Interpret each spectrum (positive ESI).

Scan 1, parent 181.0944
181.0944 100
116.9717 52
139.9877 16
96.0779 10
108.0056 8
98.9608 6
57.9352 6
Ion formula probably C7H14N2NaO2+. It comes off at 9.4 min.

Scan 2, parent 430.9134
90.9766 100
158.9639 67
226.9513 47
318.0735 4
Reads as salt cluster ion (C6H6O12Na7+). Estimated probability 0.84. It comes off at 9.6 min.

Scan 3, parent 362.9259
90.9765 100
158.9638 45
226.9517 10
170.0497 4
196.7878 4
Reads as salt cluster ion (C5H5O10Na6+). Estimated probability 0.94. It comes off at 9.7 min.

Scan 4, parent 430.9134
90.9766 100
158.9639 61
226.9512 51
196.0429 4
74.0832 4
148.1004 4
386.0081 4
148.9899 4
Reads as salt cluster ion (C6H6O12Na7+). Estimated probability 0.84. It comes off at 10.0 min.

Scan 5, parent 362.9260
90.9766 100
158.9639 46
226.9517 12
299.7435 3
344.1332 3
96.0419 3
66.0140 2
Reads as salt cluster ion (C5H5O10Na6+). Estimated probability 0.94. It comes off at 10.1 min.

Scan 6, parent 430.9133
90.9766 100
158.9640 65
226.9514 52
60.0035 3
Reads as salt cluster ion (C6H6O12Na7+). Estimated probability 0.84. It comes off at 10.4 min.

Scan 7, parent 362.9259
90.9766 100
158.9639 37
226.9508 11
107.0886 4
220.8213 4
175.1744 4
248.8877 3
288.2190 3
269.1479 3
Reads as salt cluster ion (C5H5O10Na6+). Estimated probability 0.94. It comes off at 10.5 min.

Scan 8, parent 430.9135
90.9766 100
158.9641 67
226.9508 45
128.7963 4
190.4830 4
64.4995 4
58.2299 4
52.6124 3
Reads as salt cluster ion (C6H6O12Na7+). Estimated probability 0.84. It comes off at 10.7 min.

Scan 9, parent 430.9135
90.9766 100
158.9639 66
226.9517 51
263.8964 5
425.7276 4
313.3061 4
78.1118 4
Reads as salt cluster ion (C6H6O12Na7+). Estimated probability 0.84. It comes off at 11.1 min.

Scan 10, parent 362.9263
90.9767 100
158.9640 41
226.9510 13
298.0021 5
Reads as salt cluster ion (C5H5O10Na6+). Estimated probability 0.94. It comes off at 11.2 min.

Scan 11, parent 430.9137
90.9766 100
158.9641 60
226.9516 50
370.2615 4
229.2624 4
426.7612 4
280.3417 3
Reads as salt cluster ion (C6H6O12Na7+). Estimated probability 0.84. It comes off at 11.5 min.

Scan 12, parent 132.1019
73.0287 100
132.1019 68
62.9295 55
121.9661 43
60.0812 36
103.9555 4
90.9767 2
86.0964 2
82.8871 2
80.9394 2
Likely formula C6H14NO2 ([M]+, ion C6H14NO2+). Class: Organonitrogen compounds. Estimated probability 0.80. It comes off at 11.7 min.
Fragment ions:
  60.0812 = C3H10N+ loss of C3H4O2
  73.0287 = C3H5O2+ loss of C3H9N
  132.1019 = precursor
Possible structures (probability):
  2-formyloxyethyl(trimethyl)azanium, C[N+](C)(C)CCOC=O as [M]+, p=0.44
  Beta-alanine betaine, C[N+](C)(C)CCC(=O)[O-] as [M+H]+, p=0.11
  none of these, p=0.45

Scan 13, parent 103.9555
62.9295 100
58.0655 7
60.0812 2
Likely inorganic or metal-containing ion. A better scan would help confirm this. Estimated probability 0.78. It comes off at 11.7 min.

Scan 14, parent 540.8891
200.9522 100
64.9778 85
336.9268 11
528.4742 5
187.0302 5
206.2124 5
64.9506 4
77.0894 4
Likely inorganic or metal-containing ion. Estimated probability 0.80. It comes off at 11.8 min.

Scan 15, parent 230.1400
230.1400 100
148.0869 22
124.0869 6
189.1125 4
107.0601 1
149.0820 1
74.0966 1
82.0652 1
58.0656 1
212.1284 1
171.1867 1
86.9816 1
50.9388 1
Tentatively Cc1cc(Nc2cc(C)nc(C)n2)nc(C)n1 (C12H15N5, [M+H]+). Class: Diazines. Estimated probability 0.60. It comes off at 11.8 min.
Fragment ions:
  74.0966 = C4H12N+ loss of C8H4N4
  82.0652 = C5H8N+ loss of C7H8N4
  107.0601 = C6H7N2+ loss of C6H9N3
  124.0869 = C6H10N3+ loss of C6H6N2
  148.0869 = C8H10N3+ loss of C4H6N2
  149.0820 = C7H9N4+ loss of C5H7N
  189.1125 = C10H13N4+ loss of C2H3N
  230.1400 = precursor
Possible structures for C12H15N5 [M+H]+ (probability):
  Cc1cc(Nc2cc(C)nc(C)n2)nc(C)n1, p=0.60
  Cc1cc(C)nc(Nc2nc(C)cc(C)n2)n1, p=0.05
  none of these, p=0.35

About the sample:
Source given for the study: environmental samples
Acquired on: Q Exactive
Sample: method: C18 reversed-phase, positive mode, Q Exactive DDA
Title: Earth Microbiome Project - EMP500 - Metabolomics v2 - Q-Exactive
